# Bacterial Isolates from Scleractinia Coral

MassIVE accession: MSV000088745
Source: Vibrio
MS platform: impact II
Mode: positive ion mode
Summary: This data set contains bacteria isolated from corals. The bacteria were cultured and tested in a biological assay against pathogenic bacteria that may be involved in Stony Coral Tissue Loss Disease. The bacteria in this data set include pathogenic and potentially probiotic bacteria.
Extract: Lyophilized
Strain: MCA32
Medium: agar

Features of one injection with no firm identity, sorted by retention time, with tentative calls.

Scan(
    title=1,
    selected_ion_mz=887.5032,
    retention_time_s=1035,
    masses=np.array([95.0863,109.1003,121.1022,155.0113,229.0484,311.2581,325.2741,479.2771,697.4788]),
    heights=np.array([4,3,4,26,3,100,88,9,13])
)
Tentative composition C42H81O15P2+.
Ranked candidates for C42H80O15P2 [M+H]+: 11% CCCCCCC=CCCCCCCCC(=O)OCC(O)COP(=O)(O)OCC(O)COP(=O)(O)OCC(O)COC(=O)CCCCCCCC=CCCCCCCC (in silico) | 89% something else
Annotated peaks: 155.0113 = C3H8O5P+ | 311.2581 = C19H35O3+ | 325.2741 = C20H37O3+ | 697.4788 = C39H70O8P+

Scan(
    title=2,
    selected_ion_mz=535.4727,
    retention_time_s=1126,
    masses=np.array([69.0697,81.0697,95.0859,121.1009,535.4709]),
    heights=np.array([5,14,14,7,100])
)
Tentative composition C34H63O4+.
Annotated peaks: 69.0697 = C5H9+ | 81.0697 = C6H9+ | 95.0859 = C7H11+ | 121.1009 = C9H13+ | 535.4709 = C34H63O4+ precursor

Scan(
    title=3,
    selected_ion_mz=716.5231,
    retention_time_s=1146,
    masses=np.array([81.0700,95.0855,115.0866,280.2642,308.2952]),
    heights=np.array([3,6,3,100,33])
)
Tentative composition C39H75NO8P+. Class: Glycerophospholipids.
Ranked candidates for C39H74NO8P [M+H]+: 8% CCCCCCC=CCCCCCCCC(=O)NCCOP(=O)(O)OCC(O)COC(=O)CCCCCCCC=CCCCCCCCC | 3% CCCCCCC=CCCCCCCCC(=O)OCC(O)COP(=O)(O)OCCNC(=O)CCCCCCCC=CCCCCCCCC | 89% something else
Annotated peaks: 95.0855 = C7H11+ | 280.2642 = C18H34NO+ | 308.2952 = C20H38NO+

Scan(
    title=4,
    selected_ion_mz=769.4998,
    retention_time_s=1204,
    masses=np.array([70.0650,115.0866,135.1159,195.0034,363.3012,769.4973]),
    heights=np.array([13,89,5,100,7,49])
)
Fragments with one fitting formula: 115.0866 C5H11N2O+, 70.0650 C4H8N+. Formula: undetermined. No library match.

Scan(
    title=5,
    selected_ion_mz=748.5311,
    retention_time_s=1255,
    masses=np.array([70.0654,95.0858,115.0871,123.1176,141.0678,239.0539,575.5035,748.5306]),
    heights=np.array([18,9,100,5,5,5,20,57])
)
Fragments with one fitting formula: 123.1176 C9H15+, 115.0871 C5H11N2O+, 95.0858 C7H11+, 70.0654 C4H8N+. Often a marker: 70.0654 (proline immonium); isomers are possible. Formula: undetermined. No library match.

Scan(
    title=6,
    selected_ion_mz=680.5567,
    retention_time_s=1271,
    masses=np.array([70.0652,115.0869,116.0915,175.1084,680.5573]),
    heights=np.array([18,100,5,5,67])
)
Tentative composition C39H74N3O6+. Another ion of the same compound would help confirm this.
Annotated peaks: 70.0652 = C4H8N+ | 115.0869 = C5H11N2O+ | 175.1084 = C7H15N2O3+ | 680.5573 = C39H74N3O6+ precursor

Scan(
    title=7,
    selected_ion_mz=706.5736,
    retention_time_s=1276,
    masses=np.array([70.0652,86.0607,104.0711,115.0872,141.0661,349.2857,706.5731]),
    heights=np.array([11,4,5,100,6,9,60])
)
Fragments with one fitting formula: 115.0872 C5H11N2O+, 104.0711 C4H10NO2+, 70.0652 C4H8N+. Formula: undetermined. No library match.

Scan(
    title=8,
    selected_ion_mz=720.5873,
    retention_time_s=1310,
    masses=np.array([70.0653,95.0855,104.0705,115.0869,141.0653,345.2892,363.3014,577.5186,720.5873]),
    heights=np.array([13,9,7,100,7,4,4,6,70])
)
Fragments with one fitting formula: 141.0653 C6H9N2O2+, 115.0869 C5H11N2O+, 104.0705 C4H10NO2+, 95.0855 C7H11+, 70.0653 C4H8N+. Formula candidates: C42H78N3O6+ 0.09. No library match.

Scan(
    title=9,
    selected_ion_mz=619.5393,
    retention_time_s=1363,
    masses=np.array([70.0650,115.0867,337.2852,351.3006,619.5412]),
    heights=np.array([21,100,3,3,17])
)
Tentative composition C38H71N2O4+. Another ion of the same compound would help confirm this.
Annotated peaks: 70.0650 = C4H8N+ | 115.0867 = C5H11N2O+ | 619.5412 = C38H71N2O4+ precursor
